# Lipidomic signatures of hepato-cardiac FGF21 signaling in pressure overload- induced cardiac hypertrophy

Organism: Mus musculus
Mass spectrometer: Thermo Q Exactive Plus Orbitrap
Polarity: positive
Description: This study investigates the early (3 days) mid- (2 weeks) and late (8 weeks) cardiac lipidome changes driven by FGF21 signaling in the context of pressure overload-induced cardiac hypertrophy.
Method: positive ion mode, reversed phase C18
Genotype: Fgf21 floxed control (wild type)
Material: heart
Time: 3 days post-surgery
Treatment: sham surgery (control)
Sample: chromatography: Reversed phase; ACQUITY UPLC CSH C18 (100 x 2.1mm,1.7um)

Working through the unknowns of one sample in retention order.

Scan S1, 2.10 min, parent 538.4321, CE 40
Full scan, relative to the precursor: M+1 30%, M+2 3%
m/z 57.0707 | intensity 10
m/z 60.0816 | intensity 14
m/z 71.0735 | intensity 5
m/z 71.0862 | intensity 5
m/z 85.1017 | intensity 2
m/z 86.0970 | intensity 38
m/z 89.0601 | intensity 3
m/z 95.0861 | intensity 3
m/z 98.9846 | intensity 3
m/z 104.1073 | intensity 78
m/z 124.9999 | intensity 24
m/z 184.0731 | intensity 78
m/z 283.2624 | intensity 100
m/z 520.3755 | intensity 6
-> Fragments with one fitting formula: 104.1073 C5H14NO+, 86.0970 C5H12N+, 71.0862 C5H11+, 60.0816 C3H10N+, 57.0707 C4H9+. Often a marker: 104.1073 (choline); isomers are possible.

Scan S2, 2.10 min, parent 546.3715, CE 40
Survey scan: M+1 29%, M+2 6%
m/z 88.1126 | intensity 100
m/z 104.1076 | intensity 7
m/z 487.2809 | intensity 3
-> Fragments with one fitting formula: 104.1076 C5H14NO+, 88.1126 C5H14N+.

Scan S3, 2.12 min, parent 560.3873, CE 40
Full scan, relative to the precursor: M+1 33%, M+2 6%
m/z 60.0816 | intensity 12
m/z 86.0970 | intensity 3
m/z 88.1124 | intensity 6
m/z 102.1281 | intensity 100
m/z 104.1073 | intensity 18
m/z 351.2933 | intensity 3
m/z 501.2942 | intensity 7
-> Fragments with one fitting formula: 104.1073 C5H14NO+, 102.1281 C6H16N+, 88.1124 C5H14N+, 60.0816 C3H10N+. Often a marker: 104.1073 (choline); isomers are possible. Candidate ion formulas, none certain: C40H50NO+ (90% of fragment height); C33H55NO4P+ (90% of fragment height).

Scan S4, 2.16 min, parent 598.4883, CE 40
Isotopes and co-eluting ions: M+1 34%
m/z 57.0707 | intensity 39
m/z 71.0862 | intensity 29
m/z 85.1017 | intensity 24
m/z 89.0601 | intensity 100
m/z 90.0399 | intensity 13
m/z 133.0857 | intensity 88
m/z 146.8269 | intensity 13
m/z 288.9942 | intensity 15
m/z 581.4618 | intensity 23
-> Mass differences fit NH3 to 581.4618. Fragments: 85.1017 C6H13+, 71.0862 C5H11+, 57.0707 C4H9+. [M+NH4]+ of C31H64O9; a weak lead is CCCCCCCCCCCCCCCOCCOCCOCCOCCOCCOCCOCCOCCO or something close to it. Class: Organooxygen compounds. Confidence 0.61.
Ranked candidates for C31H64O9 [M+NH4]+: CCCCCCCCCCCCCCCOCCOCCOCCOCCOCCOCCOCCOCCO: 61%; something else: 39%

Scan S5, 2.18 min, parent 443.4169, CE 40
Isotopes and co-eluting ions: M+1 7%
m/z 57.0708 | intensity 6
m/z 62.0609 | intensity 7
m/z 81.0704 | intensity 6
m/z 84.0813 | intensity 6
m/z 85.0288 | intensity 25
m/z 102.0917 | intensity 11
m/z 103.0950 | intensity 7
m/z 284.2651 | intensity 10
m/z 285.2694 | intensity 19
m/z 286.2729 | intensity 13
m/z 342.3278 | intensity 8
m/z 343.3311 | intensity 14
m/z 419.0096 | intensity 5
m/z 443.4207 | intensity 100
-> Fragments with one fitting formula: 85.0288 C4H5O2+, 84.0813 C5H10N+, 81.0704 C6H9+, 62.0609 C2H8NO+, 57.0708 C4H9+. Often a marker: 84.0813 (lysine or pipecolate immonium); isomers are possible.

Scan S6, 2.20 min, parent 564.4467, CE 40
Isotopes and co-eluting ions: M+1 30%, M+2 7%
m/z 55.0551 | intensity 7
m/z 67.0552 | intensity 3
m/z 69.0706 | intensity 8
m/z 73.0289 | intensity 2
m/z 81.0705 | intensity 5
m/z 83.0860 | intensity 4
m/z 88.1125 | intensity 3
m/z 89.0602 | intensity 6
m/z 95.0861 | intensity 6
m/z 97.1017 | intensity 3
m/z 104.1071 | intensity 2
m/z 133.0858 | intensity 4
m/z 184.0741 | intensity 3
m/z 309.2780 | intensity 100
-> Peaks explained: 309.2780 C20H37O2+, 95.0861 C7H11+, 69.0706 C5H9+, 55.0551 C4H7+. Likely CCCCCCCCC=CCCCCCCCC(=O)OCCOCCOCCOCCOCCOCCO or a close isomer (C30H58O8, [M+NH4]+). Confidence 0.72.
Ranked candidates for C30H58O8 [M+NH4]+: CCCCCCCCC=CCCCCCCCC(=O)OCCOCCOCCOCCOCCOCCO: 72%; something else: 28%

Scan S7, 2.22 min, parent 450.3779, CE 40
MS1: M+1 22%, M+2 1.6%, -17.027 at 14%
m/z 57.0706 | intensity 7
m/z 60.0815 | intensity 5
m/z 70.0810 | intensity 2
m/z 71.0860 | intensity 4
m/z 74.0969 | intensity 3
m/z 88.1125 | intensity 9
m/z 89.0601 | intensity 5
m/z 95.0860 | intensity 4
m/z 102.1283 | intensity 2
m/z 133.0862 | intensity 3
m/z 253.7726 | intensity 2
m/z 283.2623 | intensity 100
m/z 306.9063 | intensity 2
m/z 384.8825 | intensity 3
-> Peaks explained: 95.0860 C7H11+, 71.0860 C5H11+, 57.0706 C4H9+. The ion is C24H52NO6+. Much of the strong signal is not assigned to this ion.

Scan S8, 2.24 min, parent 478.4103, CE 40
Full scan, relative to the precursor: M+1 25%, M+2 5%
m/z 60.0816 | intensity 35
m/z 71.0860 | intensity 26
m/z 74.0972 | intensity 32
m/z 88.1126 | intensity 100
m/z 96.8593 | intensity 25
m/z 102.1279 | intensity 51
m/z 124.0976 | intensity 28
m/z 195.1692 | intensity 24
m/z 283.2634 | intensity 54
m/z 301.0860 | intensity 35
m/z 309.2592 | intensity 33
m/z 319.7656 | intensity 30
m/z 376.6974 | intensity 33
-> Fragments with one fitting formula: 102.1279 C6H16N+, 88.1126 C5H14N+, 74.0972 C4H12N+, 71.0860 C5H11+, 60.0816 C3H10N+. Candidate ion formulas, none certain: C26H56NO6+ (43% of fragment height).

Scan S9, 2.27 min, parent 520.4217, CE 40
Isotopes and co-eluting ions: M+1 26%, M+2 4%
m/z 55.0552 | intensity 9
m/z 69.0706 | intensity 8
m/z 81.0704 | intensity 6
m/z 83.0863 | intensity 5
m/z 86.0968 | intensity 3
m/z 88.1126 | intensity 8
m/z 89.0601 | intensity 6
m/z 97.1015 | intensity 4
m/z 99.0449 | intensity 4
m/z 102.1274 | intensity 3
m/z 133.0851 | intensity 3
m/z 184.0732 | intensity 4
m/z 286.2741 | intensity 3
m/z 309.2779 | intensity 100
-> Fragments with one fitting formula: 89.0601 C4H9O2+, 88.1126 C5H14N+, 81.0704 C6H9+, 69.0706 C5H9+, 55.0552 C4H7+.

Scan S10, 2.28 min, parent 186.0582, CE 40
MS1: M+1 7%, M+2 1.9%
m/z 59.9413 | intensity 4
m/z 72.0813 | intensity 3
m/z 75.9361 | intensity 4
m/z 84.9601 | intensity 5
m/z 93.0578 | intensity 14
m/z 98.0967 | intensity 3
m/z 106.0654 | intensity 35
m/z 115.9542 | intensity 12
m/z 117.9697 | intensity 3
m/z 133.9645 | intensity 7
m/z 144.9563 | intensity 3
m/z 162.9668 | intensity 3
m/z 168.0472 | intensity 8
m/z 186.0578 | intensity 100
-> Best ion formula, uncertain: C8H12NO2S+. This spectrum alone may not be enough to confirm it. Confidence 0.73.

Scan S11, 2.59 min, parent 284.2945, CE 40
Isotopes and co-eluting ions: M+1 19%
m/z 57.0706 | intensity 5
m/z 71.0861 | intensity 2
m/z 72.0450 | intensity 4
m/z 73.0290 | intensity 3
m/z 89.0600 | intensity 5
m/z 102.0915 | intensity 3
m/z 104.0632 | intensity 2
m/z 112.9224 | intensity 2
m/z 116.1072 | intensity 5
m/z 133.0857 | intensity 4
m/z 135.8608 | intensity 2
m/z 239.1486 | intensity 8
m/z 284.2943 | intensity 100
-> Peaks explained: 116.1072 C6H14NO+, 57.0706 C4H9+. Best ion formula, uncertain: C18H38NO+.

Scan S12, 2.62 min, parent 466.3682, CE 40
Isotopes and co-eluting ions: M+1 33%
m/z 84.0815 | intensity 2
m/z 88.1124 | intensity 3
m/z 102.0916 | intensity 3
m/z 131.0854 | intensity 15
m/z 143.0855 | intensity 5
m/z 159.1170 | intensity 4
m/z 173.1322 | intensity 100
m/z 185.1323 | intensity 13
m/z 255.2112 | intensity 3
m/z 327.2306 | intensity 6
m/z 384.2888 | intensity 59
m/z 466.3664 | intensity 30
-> Fragments with one fitting formula: 131.0854 C10H11+. Candidate ion formulas, none certain: C31H48NO2+ (90% of fragment height).

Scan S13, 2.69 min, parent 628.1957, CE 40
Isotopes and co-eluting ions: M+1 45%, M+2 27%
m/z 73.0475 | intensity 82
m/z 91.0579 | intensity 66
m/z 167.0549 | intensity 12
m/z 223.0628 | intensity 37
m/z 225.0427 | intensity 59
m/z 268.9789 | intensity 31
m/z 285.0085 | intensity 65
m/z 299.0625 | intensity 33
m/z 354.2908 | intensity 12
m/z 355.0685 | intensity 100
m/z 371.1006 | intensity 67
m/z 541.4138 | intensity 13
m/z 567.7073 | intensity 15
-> Reads as siloxane background ion. Confidence 0.95.

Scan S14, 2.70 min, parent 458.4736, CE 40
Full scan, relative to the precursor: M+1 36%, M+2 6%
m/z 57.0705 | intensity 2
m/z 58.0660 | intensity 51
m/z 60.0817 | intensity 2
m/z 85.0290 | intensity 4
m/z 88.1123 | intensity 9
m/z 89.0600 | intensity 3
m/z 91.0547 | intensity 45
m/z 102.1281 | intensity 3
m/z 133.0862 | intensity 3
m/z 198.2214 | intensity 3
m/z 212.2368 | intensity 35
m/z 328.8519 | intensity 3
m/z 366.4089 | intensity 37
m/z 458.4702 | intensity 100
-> Candidate ion formulas, none certain: C32H60N+ (84% of fragment height). If C32H60N+: fragments: 366.4089 C25H52N+, 212.2368 C14H30N+, 198.2214 C13H28N+, 91.0547 C7H7+, 88.1123 C5H14N+, 58.0660 C3H8N+.

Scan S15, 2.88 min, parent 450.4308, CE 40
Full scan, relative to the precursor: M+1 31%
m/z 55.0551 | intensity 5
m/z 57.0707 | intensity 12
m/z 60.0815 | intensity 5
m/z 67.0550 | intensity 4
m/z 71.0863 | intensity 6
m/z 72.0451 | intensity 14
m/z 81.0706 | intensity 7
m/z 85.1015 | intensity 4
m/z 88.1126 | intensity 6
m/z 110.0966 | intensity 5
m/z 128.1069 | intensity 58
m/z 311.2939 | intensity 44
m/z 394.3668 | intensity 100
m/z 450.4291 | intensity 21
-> Best ion formula, uncertain: C29H56NO2+. This ion alone may not settle the call. Confidence 0.60.
